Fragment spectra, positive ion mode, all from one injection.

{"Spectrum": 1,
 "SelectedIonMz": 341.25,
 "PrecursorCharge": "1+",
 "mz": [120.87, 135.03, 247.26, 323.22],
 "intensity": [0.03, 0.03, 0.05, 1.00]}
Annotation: Best ion formula, uncertain: C23H33O2+. This spectrum alone may not be enough to confirm it. RT 69.5 min. Collision energy 35.

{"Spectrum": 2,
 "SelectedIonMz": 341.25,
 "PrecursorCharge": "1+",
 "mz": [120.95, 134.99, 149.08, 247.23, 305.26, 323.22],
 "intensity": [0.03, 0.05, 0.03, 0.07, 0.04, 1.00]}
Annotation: Best ion formula, uncertain: C23H33O2+. This spectrum alone may not be enough to confirm it. RT 69.2 min. Collision energy 35.

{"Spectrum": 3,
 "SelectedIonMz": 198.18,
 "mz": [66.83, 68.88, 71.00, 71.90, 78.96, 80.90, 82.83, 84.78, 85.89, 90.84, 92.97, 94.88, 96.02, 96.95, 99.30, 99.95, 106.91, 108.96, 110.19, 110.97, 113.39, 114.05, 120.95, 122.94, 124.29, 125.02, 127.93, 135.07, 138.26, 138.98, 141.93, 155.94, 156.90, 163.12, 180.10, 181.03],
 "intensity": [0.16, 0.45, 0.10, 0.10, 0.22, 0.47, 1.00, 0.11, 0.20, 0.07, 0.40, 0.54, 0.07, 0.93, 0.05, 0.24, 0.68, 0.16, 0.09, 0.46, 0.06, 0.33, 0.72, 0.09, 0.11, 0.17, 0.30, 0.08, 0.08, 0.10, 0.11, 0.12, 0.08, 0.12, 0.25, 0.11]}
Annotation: Best ion formula, uncertain: C12H24NO+. This spectrum alone may not be enough to confirm it. RT 69.2 min. Collision energy 35.

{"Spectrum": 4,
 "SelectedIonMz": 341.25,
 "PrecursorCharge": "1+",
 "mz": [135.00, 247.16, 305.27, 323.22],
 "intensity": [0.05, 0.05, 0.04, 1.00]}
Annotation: Best ion formula, uncertain: C23H33O2+. This spectrum alone may not be enough to confirm it. RT 69.6 min. Collision energy 35.

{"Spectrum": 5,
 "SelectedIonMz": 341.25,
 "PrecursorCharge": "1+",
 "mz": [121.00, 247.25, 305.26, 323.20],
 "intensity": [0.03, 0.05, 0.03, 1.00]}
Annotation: Best ion formula, uncertain: C23H33O2+. This spectrum alone may not be enough to confirm it. RT 69.1 min. Collision energy 35.

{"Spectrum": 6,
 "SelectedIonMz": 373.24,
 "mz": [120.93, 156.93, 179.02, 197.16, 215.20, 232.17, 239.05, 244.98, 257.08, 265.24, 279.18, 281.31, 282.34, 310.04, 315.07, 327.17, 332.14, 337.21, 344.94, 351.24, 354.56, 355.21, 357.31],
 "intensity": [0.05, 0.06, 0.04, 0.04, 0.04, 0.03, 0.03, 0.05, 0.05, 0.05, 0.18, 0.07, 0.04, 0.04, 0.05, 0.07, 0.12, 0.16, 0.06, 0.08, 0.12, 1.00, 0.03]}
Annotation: Best ion formula, uncertain: C23H33O4+. This spectrum alone may not be enough to confirm it. RT 69.4 min. Collision energy 35.

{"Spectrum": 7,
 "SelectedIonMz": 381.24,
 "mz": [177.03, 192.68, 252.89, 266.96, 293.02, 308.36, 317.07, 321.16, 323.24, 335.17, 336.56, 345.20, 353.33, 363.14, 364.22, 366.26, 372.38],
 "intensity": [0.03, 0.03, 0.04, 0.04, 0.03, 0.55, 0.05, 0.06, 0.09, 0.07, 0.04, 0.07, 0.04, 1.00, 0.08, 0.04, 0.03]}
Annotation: Best ion formula, uncertain: C25H33O3+. This spectrum alone may not be enough to confirm it. RT 69.1 min. Collision energy 35.

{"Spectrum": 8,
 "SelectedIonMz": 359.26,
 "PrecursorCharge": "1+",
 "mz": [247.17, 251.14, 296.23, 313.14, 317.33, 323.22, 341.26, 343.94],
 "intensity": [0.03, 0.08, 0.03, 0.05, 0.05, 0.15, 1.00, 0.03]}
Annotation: Best ion formula, uncertain: C23H35O3+. This spectrum alone may not be enough to confirm it. RT 68.5 min. Collision energy 35.

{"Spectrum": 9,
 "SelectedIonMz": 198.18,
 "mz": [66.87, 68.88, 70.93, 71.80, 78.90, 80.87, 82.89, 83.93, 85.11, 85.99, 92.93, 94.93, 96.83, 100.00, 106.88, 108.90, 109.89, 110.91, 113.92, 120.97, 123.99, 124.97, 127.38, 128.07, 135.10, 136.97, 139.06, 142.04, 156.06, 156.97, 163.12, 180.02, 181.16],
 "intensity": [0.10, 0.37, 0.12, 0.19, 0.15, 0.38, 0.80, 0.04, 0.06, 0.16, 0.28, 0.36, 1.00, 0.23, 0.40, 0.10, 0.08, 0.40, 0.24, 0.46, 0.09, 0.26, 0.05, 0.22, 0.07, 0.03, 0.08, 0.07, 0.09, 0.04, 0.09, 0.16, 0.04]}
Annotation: Best ion formula, uncertain: C12H24NO+. This spectrum alone may not be enough to confirm it. RT 69.7 min. Collision energy 35.

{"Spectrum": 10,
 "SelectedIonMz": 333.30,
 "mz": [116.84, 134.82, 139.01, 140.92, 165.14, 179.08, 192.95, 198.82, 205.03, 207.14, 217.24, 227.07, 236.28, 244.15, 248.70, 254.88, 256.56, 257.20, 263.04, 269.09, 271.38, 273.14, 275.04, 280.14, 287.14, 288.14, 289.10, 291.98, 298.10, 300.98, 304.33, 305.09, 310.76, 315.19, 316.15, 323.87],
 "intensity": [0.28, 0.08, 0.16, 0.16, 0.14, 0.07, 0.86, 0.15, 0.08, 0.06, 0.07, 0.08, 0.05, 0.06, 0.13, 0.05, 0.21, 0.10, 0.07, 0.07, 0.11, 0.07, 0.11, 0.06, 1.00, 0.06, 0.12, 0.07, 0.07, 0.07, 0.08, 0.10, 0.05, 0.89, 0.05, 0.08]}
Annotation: Best ion formula, uncertain: C19H41O4+. This spectrum alone may not be enough to confirm it. RT 68.6 min. Collision energy 35.

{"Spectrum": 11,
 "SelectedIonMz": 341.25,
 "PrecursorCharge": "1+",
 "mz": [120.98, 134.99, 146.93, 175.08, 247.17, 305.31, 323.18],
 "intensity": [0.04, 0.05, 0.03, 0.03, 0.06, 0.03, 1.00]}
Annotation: Best ion formula, uncertain: C23H33O2+. This spectrum alone may not be enough to confirm it. RT 68.7 min. Collision energy 35.

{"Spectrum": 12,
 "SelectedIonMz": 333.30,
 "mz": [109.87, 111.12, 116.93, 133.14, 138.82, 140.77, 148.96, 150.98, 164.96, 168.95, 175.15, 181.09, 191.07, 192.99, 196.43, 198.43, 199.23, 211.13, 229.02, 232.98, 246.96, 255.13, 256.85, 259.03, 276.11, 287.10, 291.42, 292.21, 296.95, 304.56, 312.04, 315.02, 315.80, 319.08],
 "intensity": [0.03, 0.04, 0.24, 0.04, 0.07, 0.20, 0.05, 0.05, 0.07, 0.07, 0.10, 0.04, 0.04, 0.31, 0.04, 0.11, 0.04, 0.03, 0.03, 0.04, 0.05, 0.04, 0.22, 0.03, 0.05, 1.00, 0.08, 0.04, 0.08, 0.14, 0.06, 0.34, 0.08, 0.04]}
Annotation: Best ion formula, uncertain: C19H41O4+. This spectrum alone may not be enough to confirm it. RT 69.0 min. Collision energy 35.

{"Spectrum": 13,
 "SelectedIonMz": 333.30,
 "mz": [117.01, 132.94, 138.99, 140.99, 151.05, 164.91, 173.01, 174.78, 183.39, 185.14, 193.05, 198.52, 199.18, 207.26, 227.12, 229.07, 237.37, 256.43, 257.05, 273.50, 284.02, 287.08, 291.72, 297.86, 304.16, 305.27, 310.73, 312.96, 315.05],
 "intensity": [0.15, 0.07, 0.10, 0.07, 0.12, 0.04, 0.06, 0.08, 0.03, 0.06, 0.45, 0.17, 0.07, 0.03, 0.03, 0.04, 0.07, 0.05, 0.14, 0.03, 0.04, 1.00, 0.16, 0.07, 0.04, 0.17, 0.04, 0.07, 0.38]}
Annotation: Best ion formula, uncertain: C19H41O4+. This spectrum alone may not be enough to confirm it. RT 68.9 min. Collision energy 35.

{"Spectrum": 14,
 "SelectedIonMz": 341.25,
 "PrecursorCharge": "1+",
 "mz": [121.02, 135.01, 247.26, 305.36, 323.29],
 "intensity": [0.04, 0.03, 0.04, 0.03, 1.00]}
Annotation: Best ion formula, uncertain: C23H33O2+. This spectrum alone may not be enough to confirm it. RT 69.1 min. Collision energy 35.

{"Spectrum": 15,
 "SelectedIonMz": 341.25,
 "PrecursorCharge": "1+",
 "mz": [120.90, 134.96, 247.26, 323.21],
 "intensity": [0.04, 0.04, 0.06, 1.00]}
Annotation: Best ion formula, uncertain: C23H33O2+. This spectrum alone may not be enough to confirm it. RT 68.7 min. Collision energy 35.

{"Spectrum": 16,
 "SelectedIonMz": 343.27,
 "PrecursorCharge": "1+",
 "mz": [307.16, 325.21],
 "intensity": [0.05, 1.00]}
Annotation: Best ion formula, uncertain: C20H39O2S+. This spectrum alone may not be enough to confirm it. RT 69.6 min. Collision energy 35.

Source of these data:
MS platform: LTQ-FT (Thermo Fisher Scientific)
Sample: blank injection
Dataset: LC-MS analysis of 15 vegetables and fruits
